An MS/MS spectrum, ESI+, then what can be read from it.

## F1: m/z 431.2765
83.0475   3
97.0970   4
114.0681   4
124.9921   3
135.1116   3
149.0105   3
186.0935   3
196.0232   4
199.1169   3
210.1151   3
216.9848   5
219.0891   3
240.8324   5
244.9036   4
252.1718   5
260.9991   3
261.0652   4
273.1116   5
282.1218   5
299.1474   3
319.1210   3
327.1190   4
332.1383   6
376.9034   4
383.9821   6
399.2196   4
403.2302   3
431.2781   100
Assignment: Best ion formula, uncertain: C24H40NaO5+. Another ion of the same compound would help confirm this. Eluted at 187 s.

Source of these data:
Source: Mus musculus
MS platform: maXis
Health: autism spectrum disorder model
Dataset: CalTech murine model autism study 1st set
